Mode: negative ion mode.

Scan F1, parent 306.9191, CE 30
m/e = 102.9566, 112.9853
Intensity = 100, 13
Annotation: Reads as inorganic or metal-containing ion. Eluted at 14.0 min.

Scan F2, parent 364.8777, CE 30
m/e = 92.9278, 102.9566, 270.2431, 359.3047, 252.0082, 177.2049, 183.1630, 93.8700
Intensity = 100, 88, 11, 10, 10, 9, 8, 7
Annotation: Probably not a sample metabolite as such: salt cluster ion, C4O4Cl2F6Na3-. Eluted at 14.0 min.

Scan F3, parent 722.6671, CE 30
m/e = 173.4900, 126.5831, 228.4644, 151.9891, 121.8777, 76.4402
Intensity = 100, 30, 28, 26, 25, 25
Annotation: Ion formula probably C45H88NO5-. This scan alone may not settle the call. Much of the strong signal is not assigned to this ion. Eluted at 14.0 min.

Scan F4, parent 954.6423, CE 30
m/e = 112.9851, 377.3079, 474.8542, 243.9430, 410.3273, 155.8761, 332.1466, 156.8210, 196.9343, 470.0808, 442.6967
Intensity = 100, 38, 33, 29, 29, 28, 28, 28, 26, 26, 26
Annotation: Ion formula probably C50H94NNaO12P-. This ion alone may not settle the call. Eluted at 14.0 min.

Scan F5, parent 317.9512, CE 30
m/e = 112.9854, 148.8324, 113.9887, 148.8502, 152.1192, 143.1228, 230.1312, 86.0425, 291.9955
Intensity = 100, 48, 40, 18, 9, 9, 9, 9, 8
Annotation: Reads as inorganic or metal-containing ion. Eluted at 14.0 min.

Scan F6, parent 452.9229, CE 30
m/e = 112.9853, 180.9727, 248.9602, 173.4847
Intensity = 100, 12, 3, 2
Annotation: Probably not a sample metabolite as such: salt cluster ion, C7H7O14Na6-. Eluted at 14.0 min.

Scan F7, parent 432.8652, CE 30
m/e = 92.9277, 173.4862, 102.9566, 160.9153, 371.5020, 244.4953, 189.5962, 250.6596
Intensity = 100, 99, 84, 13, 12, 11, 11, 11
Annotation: Reads as inorganic or metal-containing ion. Eluted at 14.0 min.

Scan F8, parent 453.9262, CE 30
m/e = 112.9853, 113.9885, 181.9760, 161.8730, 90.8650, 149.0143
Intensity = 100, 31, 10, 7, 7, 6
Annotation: Reads as inorganic or metal-containing ion. Eluted at 14.0 min.

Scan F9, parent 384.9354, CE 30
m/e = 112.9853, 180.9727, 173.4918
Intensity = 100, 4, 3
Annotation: Probably not a sample metabolite as such: salt cluster ion, C6O6F9Na2-. Eluted at 14.0 min.

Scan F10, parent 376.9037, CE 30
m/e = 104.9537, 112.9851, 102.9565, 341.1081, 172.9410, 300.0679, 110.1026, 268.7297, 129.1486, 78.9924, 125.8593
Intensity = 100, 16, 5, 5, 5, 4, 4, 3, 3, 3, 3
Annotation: Reads as inorganic or metal-containing ion. Eluted at 14.1 min.

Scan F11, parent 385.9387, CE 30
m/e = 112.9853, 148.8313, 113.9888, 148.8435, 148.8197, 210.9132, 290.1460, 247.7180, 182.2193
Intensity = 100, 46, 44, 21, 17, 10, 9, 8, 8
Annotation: Reads as inorganic or metal-containing ion. Eluted at 14.1 min.

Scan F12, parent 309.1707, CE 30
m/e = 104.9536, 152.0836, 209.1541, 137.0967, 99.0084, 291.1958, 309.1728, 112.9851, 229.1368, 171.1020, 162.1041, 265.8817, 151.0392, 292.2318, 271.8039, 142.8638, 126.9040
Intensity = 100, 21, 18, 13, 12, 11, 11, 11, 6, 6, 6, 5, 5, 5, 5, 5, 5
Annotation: Ion formula probably C17H25O5-. The call may need more than this one scan. Much of the strong signal is not assigned to this ion. The spectrum may be mixed. Eluted at 14.1 min.

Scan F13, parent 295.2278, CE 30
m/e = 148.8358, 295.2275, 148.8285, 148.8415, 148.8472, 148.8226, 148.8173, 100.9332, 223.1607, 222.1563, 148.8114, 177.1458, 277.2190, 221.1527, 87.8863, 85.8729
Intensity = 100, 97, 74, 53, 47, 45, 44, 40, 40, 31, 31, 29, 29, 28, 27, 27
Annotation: Ion formula probably C18H31O3-. This scan alone may not settle the call. Much of the strong signal is not assigned to this ion. Eluted at 14.1 min.

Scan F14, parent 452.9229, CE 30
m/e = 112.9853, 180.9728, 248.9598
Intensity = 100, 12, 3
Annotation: Probably not a sample metabolite as such: salt cluster ion, C7H7O14Na6-. Eluted at 14.1 min.

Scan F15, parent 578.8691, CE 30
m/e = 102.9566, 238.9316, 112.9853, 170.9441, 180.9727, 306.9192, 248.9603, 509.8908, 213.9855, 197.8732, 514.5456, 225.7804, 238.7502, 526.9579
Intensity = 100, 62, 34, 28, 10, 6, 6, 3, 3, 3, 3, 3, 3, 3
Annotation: Reads as inorganic or metal-containing ion. Eluted at 14.1 min.

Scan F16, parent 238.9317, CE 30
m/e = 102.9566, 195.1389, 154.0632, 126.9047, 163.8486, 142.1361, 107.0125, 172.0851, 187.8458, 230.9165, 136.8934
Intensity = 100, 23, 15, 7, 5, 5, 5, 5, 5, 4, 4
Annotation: Reads as inorganic or metal-containing ion. Eluted at 14.1 min.

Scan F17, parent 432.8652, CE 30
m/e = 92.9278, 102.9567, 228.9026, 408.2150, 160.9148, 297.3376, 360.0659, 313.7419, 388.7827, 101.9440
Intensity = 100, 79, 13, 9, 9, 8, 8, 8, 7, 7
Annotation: Reads as inorganic or metal-containing ion. Eluted at 14.2 min.

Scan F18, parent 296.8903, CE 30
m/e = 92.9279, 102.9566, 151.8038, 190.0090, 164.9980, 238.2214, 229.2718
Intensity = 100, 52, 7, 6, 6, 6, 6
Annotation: Reads as inorganic or metal-containing ion. The spectrum may be mixed. Eluted at 14.2 min.

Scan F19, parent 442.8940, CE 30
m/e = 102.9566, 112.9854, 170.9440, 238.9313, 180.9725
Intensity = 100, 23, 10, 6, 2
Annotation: Reads as inorganic or metal-containing ion. Eluted at 14.2 min.

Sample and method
Sample origin: Helicoverpa armigera
Mass spectrometer: Thermo Fusion Tribrid Orbitrap
Medium: artificial diet
Method: negative mode
Treatment: artificial diet (control)
Time: early response (0.5-6 h)
Material: whole larvae
This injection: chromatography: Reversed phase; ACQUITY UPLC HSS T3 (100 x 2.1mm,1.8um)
Title: Metabolic and Lipidomic Trade-offs in Helicoverpa armigera: Dynamics Under Plant Protease Inhibitor-Induced Stress
